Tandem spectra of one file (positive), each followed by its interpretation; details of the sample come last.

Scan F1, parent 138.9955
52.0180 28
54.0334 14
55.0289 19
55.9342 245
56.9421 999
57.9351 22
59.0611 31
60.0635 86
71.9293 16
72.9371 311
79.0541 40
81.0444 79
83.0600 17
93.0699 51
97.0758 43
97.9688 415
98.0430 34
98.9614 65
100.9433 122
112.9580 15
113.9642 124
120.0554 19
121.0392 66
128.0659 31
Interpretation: No confident match or formula.

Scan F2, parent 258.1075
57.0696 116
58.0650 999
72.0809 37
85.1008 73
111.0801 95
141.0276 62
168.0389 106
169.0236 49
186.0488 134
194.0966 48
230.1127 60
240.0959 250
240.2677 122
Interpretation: Neutral losses: H2O to 240.0959. Fragments with one fitting formula: 58.0650 C3H8N+, 57.0696 C4H9+.

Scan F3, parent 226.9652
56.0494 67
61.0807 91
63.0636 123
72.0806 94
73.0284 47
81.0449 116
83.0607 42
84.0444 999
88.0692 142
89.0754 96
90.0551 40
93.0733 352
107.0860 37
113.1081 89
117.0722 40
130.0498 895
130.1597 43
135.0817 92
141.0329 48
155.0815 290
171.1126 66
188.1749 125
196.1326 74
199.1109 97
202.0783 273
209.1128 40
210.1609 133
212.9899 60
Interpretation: Unknown.

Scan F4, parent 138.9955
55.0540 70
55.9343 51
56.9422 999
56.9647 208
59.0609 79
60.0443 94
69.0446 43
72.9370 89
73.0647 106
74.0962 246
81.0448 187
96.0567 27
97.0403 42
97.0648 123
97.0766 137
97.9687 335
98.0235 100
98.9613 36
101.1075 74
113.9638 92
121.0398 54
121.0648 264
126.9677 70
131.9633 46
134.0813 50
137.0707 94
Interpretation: No annotation.

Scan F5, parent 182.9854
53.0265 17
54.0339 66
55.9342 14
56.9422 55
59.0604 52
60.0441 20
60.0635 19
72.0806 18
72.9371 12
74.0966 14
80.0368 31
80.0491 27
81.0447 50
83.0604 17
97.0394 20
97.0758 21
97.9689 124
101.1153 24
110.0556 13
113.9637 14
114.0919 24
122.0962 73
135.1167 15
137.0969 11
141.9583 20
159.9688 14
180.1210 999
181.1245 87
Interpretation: No annotation.

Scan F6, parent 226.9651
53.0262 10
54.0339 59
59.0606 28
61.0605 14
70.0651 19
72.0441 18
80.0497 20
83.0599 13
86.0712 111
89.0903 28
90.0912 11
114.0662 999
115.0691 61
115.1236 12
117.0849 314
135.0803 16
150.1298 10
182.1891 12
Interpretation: No confident match or formula.

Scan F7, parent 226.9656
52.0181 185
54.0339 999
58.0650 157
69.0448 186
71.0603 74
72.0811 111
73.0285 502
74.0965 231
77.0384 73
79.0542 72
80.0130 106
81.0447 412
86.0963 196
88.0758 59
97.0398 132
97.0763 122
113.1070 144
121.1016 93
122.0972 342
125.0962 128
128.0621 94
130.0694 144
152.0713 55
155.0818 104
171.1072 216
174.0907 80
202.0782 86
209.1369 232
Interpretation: No annotation.

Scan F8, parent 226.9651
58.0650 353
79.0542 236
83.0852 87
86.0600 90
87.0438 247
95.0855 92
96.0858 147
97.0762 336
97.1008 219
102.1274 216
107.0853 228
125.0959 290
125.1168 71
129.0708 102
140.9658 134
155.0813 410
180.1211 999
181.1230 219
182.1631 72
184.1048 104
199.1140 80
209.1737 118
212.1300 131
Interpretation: Unknown.

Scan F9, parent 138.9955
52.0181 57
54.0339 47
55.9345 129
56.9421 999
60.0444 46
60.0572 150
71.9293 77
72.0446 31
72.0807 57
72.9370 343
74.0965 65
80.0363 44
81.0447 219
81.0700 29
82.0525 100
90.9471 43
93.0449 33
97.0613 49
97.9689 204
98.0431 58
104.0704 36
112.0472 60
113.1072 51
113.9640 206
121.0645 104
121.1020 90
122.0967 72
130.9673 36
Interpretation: Probably not a sample metabolite as such: iron adduct ion, FeC4H7N2+. (p = 0.89).

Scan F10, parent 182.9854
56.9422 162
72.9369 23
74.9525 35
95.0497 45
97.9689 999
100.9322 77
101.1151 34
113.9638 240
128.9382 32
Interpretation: Likely inorganic or metal-containing ion. (p = 0.80).

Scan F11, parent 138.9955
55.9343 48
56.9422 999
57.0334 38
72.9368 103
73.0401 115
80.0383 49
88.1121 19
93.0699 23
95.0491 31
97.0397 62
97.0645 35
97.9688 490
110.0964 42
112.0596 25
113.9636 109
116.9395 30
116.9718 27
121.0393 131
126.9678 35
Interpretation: Probably not a sample metabolite as such: iron adduct ion, FeC4H7N2+. (p = 0.89).

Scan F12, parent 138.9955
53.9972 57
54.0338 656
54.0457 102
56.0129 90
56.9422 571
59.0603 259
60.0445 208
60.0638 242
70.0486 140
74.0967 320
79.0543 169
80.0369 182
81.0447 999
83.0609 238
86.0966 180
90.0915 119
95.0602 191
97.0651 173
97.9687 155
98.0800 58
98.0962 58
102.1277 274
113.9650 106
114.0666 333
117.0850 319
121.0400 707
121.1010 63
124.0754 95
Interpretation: Unknown.

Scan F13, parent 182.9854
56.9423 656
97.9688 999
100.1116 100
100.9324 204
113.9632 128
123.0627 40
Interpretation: Probably not a sample metabolite as such: iron adduct ion, FeC5H7N2O2+. (p = 0.81).

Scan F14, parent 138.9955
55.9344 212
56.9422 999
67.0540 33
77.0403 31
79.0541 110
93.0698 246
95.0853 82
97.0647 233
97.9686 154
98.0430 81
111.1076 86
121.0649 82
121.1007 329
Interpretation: Not annotated.

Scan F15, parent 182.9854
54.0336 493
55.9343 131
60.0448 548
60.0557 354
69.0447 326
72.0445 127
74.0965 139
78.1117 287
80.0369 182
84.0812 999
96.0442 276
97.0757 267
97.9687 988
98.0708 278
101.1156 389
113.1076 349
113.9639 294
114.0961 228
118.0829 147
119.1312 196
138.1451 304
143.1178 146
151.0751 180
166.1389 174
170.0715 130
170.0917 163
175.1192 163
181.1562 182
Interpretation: Unassigned.

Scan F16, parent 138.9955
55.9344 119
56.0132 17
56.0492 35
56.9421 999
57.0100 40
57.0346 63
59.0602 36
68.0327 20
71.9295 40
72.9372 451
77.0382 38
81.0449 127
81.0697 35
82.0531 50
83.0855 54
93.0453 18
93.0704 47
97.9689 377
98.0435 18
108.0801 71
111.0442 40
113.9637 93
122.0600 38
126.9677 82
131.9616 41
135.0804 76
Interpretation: Not annotated.

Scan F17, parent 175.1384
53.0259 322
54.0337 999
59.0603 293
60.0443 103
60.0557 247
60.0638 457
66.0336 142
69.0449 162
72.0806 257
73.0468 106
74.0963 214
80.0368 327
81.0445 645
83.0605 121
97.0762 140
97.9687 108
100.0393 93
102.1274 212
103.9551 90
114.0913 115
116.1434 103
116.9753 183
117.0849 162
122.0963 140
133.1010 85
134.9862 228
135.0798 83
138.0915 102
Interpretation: Fragments with one fitting formula: 116.1434 C7H18N+, 102.1274 C6H16N+.

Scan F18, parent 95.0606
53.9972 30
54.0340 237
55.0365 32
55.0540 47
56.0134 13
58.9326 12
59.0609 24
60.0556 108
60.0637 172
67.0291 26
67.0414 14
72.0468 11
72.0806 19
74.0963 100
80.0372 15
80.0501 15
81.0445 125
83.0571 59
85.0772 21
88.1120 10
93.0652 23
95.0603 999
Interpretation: Neutral losses: C2H4 to 67.0291. Fragments: 81.0445 C4H5N2+, 54.0340 C3H4N+. Composition C5H7N2+; not identified further.

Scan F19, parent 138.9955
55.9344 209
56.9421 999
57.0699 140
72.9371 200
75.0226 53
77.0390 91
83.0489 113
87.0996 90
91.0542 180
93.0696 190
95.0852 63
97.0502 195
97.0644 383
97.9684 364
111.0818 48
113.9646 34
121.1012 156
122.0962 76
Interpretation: No annotation.
